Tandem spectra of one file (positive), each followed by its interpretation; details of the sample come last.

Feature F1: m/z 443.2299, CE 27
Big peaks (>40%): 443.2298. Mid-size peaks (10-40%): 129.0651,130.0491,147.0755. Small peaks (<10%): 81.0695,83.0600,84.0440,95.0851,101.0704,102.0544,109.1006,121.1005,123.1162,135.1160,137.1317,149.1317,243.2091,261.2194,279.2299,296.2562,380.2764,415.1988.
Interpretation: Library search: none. Candidate ion formulas, none certain: C23H31N4O5+ (94% of fragment height). Neutral losses: C2H4 to 415.1988. By mass alone: 123.1162 C9H15+, 109.1006 C8H13+, 102.0544 C4H8NO2+, 101.0704 C4H9N2O+, 95.0851 C7H11+, 84.0440 C4H6NO+, 83.0600 C4H7N2+. The spectrum may be mixed. tR 57 s.

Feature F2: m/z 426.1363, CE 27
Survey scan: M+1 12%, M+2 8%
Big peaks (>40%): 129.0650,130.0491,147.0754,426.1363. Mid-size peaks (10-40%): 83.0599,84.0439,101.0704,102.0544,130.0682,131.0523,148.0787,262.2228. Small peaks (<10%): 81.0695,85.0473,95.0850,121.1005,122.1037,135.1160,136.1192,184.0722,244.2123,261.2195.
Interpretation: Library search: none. Formula: undetermined. By mass alone: 102.0544 C4H8NO2+, 101.0704 C4H9N2O+, 83.0599 C4H7N2+. tR 57 s.

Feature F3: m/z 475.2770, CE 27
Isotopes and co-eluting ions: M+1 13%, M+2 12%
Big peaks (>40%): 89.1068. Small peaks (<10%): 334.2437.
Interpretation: Tentative composition C24H40N2NaO6+. Another ion of the same compound would help confirm this. Confidence 0.87. tR 57 s.
Peak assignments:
- 89.1068 C4H13N2+

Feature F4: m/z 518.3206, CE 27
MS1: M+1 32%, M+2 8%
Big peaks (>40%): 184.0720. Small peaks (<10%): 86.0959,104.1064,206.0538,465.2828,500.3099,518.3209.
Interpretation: Likely formula C26H48NO7P ([M+H]+, ion C26H49NO7P+). Confidence 0.87. tR 58 s.
Peak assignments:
- 184.0720 C5H15NO4P+
- 518.3209 C26H49NO7P+ (precursor)

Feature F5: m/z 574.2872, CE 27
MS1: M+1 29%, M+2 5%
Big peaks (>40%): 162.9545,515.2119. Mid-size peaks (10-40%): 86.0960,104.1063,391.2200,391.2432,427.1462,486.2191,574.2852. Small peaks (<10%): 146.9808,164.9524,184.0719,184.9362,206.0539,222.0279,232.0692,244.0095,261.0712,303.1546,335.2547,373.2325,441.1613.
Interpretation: Tentatively the lipid LPC 18:2;O (C26H50NO8P, [M+K]+). Another ion of the same compound would help confirm this. Confidence 0.85. tR 58 s.
Peak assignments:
- 86.0960 C5H12N+
- 104.1063 C5H14NO+
- 162.9545 C2H5KO4P+
- 391.2432 C23H35O5+
- 486.2191 C25H38KNO4P+ loss of CH12O4
- 515.2119 C23H41KO8P+ loss of C3H9N
- 574.2852 C26H50KNO8P+ (precursor)

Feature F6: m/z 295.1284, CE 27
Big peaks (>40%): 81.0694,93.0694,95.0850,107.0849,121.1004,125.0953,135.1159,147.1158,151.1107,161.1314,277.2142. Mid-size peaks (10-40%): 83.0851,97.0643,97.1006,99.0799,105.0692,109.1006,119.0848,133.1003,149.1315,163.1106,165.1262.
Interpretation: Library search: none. Formula: undetermined. By mass alone: 97.1006 C7H13+, 83.0851 C6H11+. The spectrum may be mixed. tR 58 s.

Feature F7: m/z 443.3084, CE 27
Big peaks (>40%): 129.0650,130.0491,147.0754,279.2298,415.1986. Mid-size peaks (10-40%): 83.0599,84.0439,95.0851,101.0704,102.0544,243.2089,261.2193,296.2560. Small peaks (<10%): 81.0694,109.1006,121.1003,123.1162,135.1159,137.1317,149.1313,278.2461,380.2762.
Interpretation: Likely formula C23H42N2O6 ([M+H]+, ion C23H43N2O6+). This scan alone may not settle the call. Confidence 0.82. The spectrum may be mixed. tR 59 s.
Peak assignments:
- 81.0694 C6H9+
- 83.0599 C4H7N2+
- 84.0439 C4H6NO+
- 95.0851 C7H11+
- 101.0704 C4H9N2O+
- 102.0544 C4H8NO2+
- 109.1006 C8H13+
- 121.1003 C9H13+
- 123.1162 C9H15+
- 129.0650 C5H9N2O2+
- 130.0491 C5H8NO3+
- 135.1159 C10H15+
- 137.1317 C10H17+
- 147.0754 C5H11N2O3+
- 149.1313 C11H17+
- 243.2089 C18H27+
- 261.2193 C18H29O+
- 279.2298 C18H31O2+
- 296.2560 C18H34NO2+
- 380.2762 C22H38NO4+ loss of CH5NO2

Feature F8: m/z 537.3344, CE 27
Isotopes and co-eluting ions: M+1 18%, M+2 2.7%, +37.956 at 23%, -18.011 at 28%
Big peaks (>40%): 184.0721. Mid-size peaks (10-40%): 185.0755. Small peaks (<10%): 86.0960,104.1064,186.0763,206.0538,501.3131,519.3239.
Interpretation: Tentatively the lipid LPC 18:2;O (C26H50NO8P, [M+H]+). What was isolated is the M+1 isotope of that ion. Confidence 0.82. tR 59 s.

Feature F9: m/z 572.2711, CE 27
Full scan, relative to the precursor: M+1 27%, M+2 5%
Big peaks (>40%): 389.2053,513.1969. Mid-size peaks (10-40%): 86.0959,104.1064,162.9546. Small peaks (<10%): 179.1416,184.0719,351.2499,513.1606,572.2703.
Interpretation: Probably PC 18:2, C26H48NO8P, as [M+K]+. Another ion of the same compound would help confirm this. Confidence 0.74. tR 59 s.
Peak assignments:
- 86.0959 C5H12N+
- 104.1064 C5H14NO+
- 162.9546 C2H5KO4P+
- 513.1969 C23H39KO8P+ loss of C3H9N
- 572.2703 C26H48KNO8P+ (precursor)

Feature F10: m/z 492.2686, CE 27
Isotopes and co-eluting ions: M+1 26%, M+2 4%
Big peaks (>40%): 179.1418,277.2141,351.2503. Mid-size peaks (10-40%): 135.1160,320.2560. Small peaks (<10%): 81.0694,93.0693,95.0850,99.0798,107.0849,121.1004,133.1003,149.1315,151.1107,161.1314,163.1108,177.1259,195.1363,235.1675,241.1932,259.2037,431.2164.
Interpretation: Tentatively the lipid LPE 18:3;O (C23H42NO8P, [M+H]+). Confidence 0.68. tR 60 s.
Peak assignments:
- 81.0694 C6H9+
- 93.0693 C7H9+
- 95.0850 C7H11+
- 99.0798 C6H11O+
- 107.0849 C8H11+
- 121.1004 C9H13+
- 135.1160 C10H15+
- 149.1315 C11H17+
- 151.1107 C10H15O+
- 161.1314 C12H17+
- 179.1418 C12H19O+
- 259.2037 C18H27O+
- 277.2141 C18H29O2+
- 320.2560 C20H34NO2+
- 351.2503 C21H35O4+
- 431.2164 C21H36O7P+ loss of C2H7NO

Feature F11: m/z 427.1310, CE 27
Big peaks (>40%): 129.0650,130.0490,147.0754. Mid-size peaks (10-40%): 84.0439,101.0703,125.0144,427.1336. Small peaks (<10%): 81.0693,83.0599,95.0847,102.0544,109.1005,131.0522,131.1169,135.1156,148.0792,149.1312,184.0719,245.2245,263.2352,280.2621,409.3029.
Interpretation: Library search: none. Formula: undetermined. By mass alone: 102.0544 C4H8NO2+, 101.0703 C4H9N2O+. The spectrum may be mixed. tR 60 s.

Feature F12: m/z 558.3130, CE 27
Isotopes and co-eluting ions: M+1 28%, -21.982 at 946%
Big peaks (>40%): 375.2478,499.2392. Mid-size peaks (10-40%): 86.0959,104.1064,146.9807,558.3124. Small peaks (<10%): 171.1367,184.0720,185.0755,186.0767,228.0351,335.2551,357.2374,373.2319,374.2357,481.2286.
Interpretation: Tentatively the lipid LPC 18:2;O (C26H50NO8P, [M+Na]+). Another ion of the same compound would help confirm this. Confidence 0.89. tR 60 s.
Peak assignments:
- 86.0959 C5H12N+
- 104.1064 C5H14NO+
- 146.9807 C2H5NaO4P+
- 499.2392 C23H41NaO8P+ loss of C3H9N
- 558.3124 C26H50NNaO8P+ (precursor)

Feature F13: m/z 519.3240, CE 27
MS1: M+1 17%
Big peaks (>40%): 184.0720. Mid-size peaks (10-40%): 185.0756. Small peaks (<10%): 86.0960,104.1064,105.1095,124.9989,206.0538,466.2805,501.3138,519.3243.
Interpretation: Tentative composition C26H49NO7P+. What was isolated is the M+1 isotope of that ion. Confidence 0.53. tR 60 s.

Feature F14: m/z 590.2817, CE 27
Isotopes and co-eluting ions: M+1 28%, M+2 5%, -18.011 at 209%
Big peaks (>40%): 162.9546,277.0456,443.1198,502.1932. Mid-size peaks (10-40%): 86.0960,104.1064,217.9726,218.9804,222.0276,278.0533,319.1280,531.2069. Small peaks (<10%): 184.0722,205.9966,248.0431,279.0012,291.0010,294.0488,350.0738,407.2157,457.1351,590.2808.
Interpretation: Tentative composition C26H50KNO9P+. Another ion of the same compound would help confirm this. Confidence 0.56. tR 61 s.
Peak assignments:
- 86.0960 C5H12N+
- 104.1064 C5H14NO+
- 162.9546 C2H5KO4P+
- 205.9966 C4H10KNO4P+
- 218.9804 C5H9KO5P+
- 222.0276 C5H14KNO4P+
- 248.0431 C7H16KNO4P+
- 350.0738 C11H22KNO7P+
- 502.1932 C21H38KNO8P+ loss of C5H12O
- 531.2069 C23H41KO9P+ loss of C3H9N
- 590.2808 C26H50KNO9P+ (precursor)

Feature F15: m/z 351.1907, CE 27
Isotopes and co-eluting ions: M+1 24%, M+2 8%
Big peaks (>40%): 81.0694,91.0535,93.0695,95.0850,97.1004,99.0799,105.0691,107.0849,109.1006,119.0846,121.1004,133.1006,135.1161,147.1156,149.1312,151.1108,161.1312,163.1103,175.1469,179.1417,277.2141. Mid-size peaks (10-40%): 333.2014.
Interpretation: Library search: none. Formula: undetermined. By mass alone: 135.1161 C10H15+, 133.1006 C10H13+, 97.1004 C7H13+, 93.0695 C7H9+. tR 61 s.

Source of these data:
Organism or sample type: Helicoverpa armigera
Acquired on: Thermo Fusion Tribrid Orbitrap
Study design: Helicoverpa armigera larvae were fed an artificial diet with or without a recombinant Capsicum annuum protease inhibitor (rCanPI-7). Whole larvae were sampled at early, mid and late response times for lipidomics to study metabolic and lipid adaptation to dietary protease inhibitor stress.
Sample metadata: material: whole larvae; treatment: artificial diet with rCanPI-7 protease inhibitor; method: positive mode; medium: artificial diet; time: late response (48 h)
Project: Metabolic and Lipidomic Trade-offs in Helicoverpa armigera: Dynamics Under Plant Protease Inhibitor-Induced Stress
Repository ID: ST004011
